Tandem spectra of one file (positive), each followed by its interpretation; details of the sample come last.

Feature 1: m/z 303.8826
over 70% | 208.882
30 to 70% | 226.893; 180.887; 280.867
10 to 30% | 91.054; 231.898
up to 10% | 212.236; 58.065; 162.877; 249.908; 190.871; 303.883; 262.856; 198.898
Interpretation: Likely inorganic or metal-containing ion. Elutes at 7.2 min. Energy setting: 35.

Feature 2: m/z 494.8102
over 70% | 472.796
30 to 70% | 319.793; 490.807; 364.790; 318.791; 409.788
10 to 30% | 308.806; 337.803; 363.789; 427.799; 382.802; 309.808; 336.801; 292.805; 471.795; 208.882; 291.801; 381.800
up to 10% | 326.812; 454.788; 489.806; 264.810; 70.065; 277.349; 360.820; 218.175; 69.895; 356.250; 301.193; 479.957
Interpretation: Likely inorganic or metal-containing ion. Elutes at 7.2 min. Energy setting: 35.

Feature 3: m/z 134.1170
over 70% | 134.117 [precursor]
30 to 70% | 60.080 [C3H10N+ (C3H6O2 lost)]
10 to 30% | 57.033 [C3H5O+ (C3H11NO lost)]; 90.942
up to 10% | 104.996
Interpretation: Likely formula C6H15NO2 ([M+H]+, ion C6H16NO2+). Elutes at 7.2 min. Energy setting: 35.
Candidates, with the chance of each: 0.13 2,3-dihydroxypropyl(trimethyl)azanium, C[N+](C)(C)CC(O)CO as [M]+; 0.04 2-[ethyl(methyl)amino]propane-1,2-diol, CCN(C)C(C)(O)CO as [M+H]+; 0.83 not listed

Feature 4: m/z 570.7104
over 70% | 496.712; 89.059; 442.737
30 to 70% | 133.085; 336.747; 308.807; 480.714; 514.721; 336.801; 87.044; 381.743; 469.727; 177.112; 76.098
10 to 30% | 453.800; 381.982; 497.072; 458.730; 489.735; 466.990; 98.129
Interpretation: Likely inorganic or metal-containing ion. Elutes at 7.2 min. Energy setting: 35.

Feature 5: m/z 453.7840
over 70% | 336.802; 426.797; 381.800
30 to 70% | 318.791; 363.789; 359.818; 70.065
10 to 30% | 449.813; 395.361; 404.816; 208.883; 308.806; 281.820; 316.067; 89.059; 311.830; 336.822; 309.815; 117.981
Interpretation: Likely inorganic or metal-containing ion. Elutes at 7.2 min. Energy setting: 35.

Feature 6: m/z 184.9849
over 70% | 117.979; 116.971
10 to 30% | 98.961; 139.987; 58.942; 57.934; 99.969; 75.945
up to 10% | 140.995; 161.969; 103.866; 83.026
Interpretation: Likely inorganic or metal-containing ion. Elutes at 7.2 min. Energy setting: 35.

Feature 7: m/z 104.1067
over 70% | 104.106 [precursor]
30 to 70% | 60.080 [C3H10N+ (C2H4O lost)]
10 to 30% | 58.065 [C3H8N+ (C2H6O lost)]
up to 10% | 59.073; 72.988
Interpretation: Tentatively Choline, C[N+](C)(C)CCO (C5H14NO, [M]+). Likely class: Organonitrogen compounds. Elutes at 7.3 min. Energy setting: 35.
Candidates for C5H14NO [M]+, with the chance of each: 0.58 Choline, C[N+](C)(C)CCO; 0.42 not listed

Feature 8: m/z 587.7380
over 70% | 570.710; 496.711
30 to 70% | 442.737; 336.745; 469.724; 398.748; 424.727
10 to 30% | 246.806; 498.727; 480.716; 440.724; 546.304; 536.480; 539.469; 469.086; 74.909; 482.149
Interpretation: Likely inorganic or metal-containing ion. Elutes at 7.3 min. Energy setting: 35.

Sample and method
Sample origin: Homo sapiens
Acquired on: Obitrap ID-X Tribrid
Time: 2-10 days (fresh, pre-placement)
Material: tibial bone
Clinical group: deceased body donor
Decomposition stage: Fresh
Method: HILIC, positive ESI, metabolomics
Project: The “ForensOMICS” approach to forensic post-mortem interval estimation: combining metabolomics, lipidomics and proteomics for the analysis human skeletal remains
